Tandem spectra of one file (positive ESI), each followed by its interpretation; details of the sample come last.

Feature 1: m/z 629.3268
194.114 12 <C9H17NNaO2+>
236.124 14 <C11H19NNaO3+>
290.135 10
308.147 14 <C16H22NO5+>
309.152 2
326.156 100
327.160 21
328.159 2
ID: Ion formula probably C28H50N2NaO12+. This ion alone may not settle the call. Eluted at 72 s.

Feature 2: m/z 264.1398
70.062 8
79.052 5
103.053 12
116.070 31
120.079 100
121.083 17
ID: Low-mass fragments fit 120.079 C8H10N+, 103.053 C8H7+. Often a marker: 120.079 (phenylalanine immonium); isomers are possible. Eluted at 118 s.

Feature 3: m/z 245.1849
84.079 3
86.095 33 <C5H12N+>
91.052 3
95.084 12 <C7H11+>
109.100 4
112.114 5
137.095 8 <C9H13O+>
138.127 34 <C9H16N+>
166.121 100 <C10H16NO+ (C2H9NO2 lost)>
167.125 13
226.143 5
ID: Ion C12H25N2O3+, likely [M+H]+ of C12H24N2O3; structure open. Class: Carboxylic acids and derivatives. Eluted at 119 s.

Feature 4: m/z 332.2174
72.079 9
74.060 7 <C3H8NO+>
86.095 6 <C5H12N+>
101.070 12 <C4H9N2O+>
102.072 3
112.074 5 <C6H10NO+>
113.116 3
120.078 8
128.105 14
129.103 13
132.102 3
142.121 3
155.117 4 <C8H15N2O+>
157.075 3
166.121 5 <C10H16NO+>
173.128 100 <C8H17N2O2+>
174.128 6
187.142 19 <C9H19N2O2+>
201.121 4
231.177 4
ID: Ion C15H30N3O5+, likely [M+H]+ of C15H29N3O5; structure open. Class: Carboxylic acids and derivatives. Eluted at 127 s.
Ranked candidates for C15H29N3O5 [M+H]+: Thr-Val-Ile, CCC(C)C(NC(=O)C(NC(=O)C(N)C(C)O)C(C)C)C(=O)O 0.19 | Thr-Val-Leu, CC(C)CC(NC(=O)C(NC(=O)C(N)C(C)O)C(C)C)C(=O)O 0.17 | other 0.64

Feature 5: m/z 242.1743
86.096 25 <C5H12N+>
91.053 11 <C7H7+>
93.068 8 <C7H9+>
95.084 38
96.087 6
109.099 18 <C8H13+>
119.084 10 <C9H11+>
137.096 17 <C9H13O+>
138.127 27 <C9H16N+>
152.107 12
154.120 41
164.143 5 <C11H18N+ (C2H6O3 lost)>
166.121 52 <C10H16NO+ (C3H8O2 lost)>
167.125 8
178.155 10
197.069 8
206.153 31 <C13H20NO+ (2 H2O lost)>
207.158 10
224.163 100 <C13H22NO2+ (H2O lost)>
242.173 20 <C13H24NO3+ (precursor)>
ID: Ion C13H24NO3+, likely [M+H]+ of C13H23NO3; structure open. Eluted at 129 s.

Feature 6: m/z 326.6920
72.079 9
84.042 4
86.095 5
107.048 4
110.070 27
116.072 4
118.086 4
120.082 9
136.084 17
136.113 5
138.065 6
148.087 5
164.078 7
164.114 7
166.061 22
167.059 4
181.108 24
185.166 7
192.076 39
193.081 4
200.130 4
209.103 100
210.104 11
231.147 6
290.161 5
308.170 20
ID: Low-mass fragments fit 110.070 C5H8N3+. Often a marker: 110.070 (histidine immonium); isomers are possible. Eluted at 137 s.

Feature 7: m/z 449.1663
84.043 6 <C4H6NO+>
102.053 11 <C4H8NO2+>
116.071 4
118.062 5
120.080 5 <C8H10N+>
130.064 13 <C9H8N+>
132.080 6 <C9H10N+>
136.072 4
144.079 4 <C10H10N+>
146.058 18 <C9H8NO+>
155.080 5 <C7H11N2O2+>
159.091 37 <C10H11N2+>
160.092 7
170.061 4
181.060 28 <C8H9N2O3+>
182.046 3
187.085 6 <C11H11N2O+>
188.069 100 <C11H10NO2+>
189.073 17
199.069 18 <C8H11N2O4+>
205.097 23
217.083 10 <C13H13O3+>
227.066 8
243.081 4 <C6H15N2O8+>
256.105 5 <C14H14N3O2+>
260.097 4
302.113 4
320.125 11 <C18H16N4O2+•>
ID: Tentatively NC(CCC(=O)O)C(=O)NC(CC(=O)O)C(=O)NC(Cc1c[nH]c2ccccc12)C(=O)O or a related isomer (C20H24N4O8, [M+H]+). Class: Polypeptides. Eluted at 140 s.
Ranked candidates for C20H24N4O8 [M+H]+: NC(CCC(=O)O)C(=O)NC(CC(=O)O)C(=O)NC(Cc1c[nH]c2ccccc12)C(=O)O 0.68 | other 0.32

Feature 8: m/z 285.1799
84.080 4 <C5H10N+>
96.044 38 <C5H6NO+>
110.070 4
114.055 8
137.094 8 <C9H13O+>
138.126 28 <C9H16N+>
146.057 10
151.087 4
152.108 4
154.122 70 <C9H16NO+>
155.124 8
159.032 5
166.122 100
167.126 9
170.096 4
178.124 6
182.123 5
195.148 15 <C11H19N2O+ (C3H6O3 lost)>
196.132 27 <C11H18NO2+ (C3H7NO2 lost)>
207.151 5
208.131 6 <C12H18NO2+ (C2H7NO2 lost)>
209.121 4
232.131 6 <C14H18NO2+ (2 H2O + NH3 lost)>
238.143 4
249.157 6 <C14H21N2O2+ (2 H2O lost)>
250.143 43 <C14H20NO3+ (H2O + NH3 lost)>
251.146 6
268.154 30 <C14H22NO4+ (NH3 lost)>
ID: The ion is C14H25N2O4+. Eluted at 142 s.

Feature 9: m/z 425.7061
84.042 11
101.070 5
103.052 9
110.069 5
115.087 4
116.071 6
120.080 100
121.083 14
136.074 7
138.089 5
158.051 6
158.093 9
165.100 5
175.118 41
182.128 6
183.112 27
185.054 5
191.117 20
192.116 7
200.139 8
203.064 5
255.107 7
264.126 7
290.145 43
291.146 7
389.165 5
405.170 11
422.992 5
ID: Low-mass fragments fit 120.080 C8H10N+, 101.070 C4H9N2O+. Often a marker: 120.080 (phenylalanine immonium); isomers are possible. Eluted at 149 s.

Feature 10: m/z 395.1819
72.078 9
86.095 21 <C5H12N+>
110.071 22
116.067 17
120.080 67 <C8H10N+>
121.083 14
130.064 15 <C9H8N+>
132.081 20
135.066 9
136.075 43 <C8H10NO+>
147.110 11 <C6H15N2O2+>
156.077 12
156.100 8 <C8H14NO2+>
166.084 10 <C9H12NO2+>
166.121 10 <C10H16NO+>
183.114 16
192.104 10
193.098 9
198.090 22 <C13H12NO+>
199.092 12
201.122 15 <C9H17N2O3+>
216.106 9
234.112 100 <C13H16NO3+>
235.114 9
237.123 47
341.150 31
359.159 15 <C19H23N2O5+ (2 H2O lost)>
377.171 10
ID: Ion C19H27N2O7+, likely [M+H]+ of C19H26N2O7; structure open. Class: Carboxylic acids and derivatives. Eluted at 159 s.

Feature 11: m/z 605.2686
70.064 10 <C4H8N+>
130.049 12 <C5H8NO3+>
136.074 21 <C8H10NO+>
147.075 22 <C5H11N2O3+>
184.072 16
195.039 14
195.076 9
201.096 8 <C7H13N4O3+>
211.083 8
212.066 43
212.103 7
229.092 100
230.099 9
244.127 67
254.127 8 <C15H16N3O+>
263.138 88 <C14H19N2O3+>
264.142 17
298.115 9 <C16H16N3O3+>
301.117 16
309.083 18
326.108 18
343.131 83
344.132 15
360.155 7
377.183 14
570.265 24
571.215 10
588.243 13
ID: Ion C26H37N8O9+, likely [M+H]+ of C26H36N8O9; structure open. Class: Polypeptides. Eluted at 160 s.
Ranked candidates for C26H36N8O9 [M+H]+: NC(=O)CC(N)C(=O)NC(CC(N)=O)C(=O)NC(CC(N)=O)C(=O)N1CCCC1C(=O)NC(Cc1ccccc1)C(=O)O (in silico) 0.23 | other 0.77

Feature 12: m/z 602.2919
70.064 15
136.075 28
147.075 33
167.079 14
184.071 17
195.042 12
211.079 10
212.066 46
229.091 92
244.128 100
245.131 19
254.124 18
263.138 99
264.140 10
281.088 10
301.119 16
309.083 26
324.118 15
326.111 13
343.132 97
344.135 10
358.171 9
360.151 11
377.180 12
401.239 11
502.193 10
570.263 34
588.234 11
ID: Mass differences fit CH4O to 570.263. Low-mass fragments fit 136.075 C8H10NO+, 70.064 C4H8N+. Often a marker: 136.075 (tyrosine immonium), 70.064 (proline immonium); isomers are possible. Eluted at 161 s.

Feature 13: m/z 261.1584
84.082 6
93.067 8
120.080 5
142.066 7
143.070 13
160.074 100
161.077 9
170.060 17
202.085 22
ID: Low-mass fragments fit 120.080 C8H10N+. Candidate ion formulas, none certain: C15H21N2O2+ (score 0.36, explains 48%). Eluted at 164 s.

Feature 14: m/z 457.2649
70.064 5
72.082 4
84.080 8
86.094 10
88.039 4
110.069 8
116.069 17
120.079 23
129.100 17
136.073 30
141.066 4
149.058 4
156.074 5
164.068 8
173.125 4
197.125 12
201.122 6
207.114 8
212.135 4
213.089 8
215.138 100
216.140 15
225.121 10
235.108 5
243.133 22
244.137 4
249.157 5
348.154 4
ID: Low-mass fragments fit 120.079 C8H10N+, 116.069 C5H10NO2+, 84.080 C5H10N+, 70.064 C4H8N+. Often a marker: 120.079 (phenylalanine immonium); isomers are possible. Eluted at 171 s.

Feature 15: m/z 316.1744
86.096 13 <C5H12N+>
95.083 3
97.027 4
120.080 2
137.095 5 <C9H13O+>
138.126 8 <C9H16N+>
154.121 36 <C9H16NO+>
155.125 2
156.079 2
157.133 13
166.121 51 <C10H16NO+>
167.125 5
168.138 5 <C10H18NO+>
178.123 2
192.136 6 <C12H18NO+>
196.133 100 <C11H18NO2+>
197.136 11
220.132 27 <C13H18NO2+ (C2H8O4 lost)>
221.135 3
232.133 3
250.140 4 <C14H20NO3+ (CH6O3 lost)>
262.143 8 <C15H20NO3+ (3 H2O lost)>
280.154 4
ID: Ion C15H26NO6+, likely [M+H]+ of C15H25NO6; structure open. Eluted at 172 s.

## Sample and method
Organism: Homo sapiens
MS platform: maXis
Preparation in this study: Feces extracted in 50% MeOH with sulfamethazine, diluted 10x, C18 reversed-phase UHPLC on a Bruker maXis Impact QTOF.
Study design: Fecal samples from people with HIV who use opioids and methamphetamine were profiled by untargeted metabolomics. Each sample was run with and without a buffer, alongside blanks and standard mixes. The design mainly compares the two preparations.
Sample metadata: material: feces; extract: 50% methanol; method: C18 RP-UHPLC, Bruker maXis Impact; treatment: no buffer; clinical group: HIV infection with opioid and methamphetamine addiction
Study: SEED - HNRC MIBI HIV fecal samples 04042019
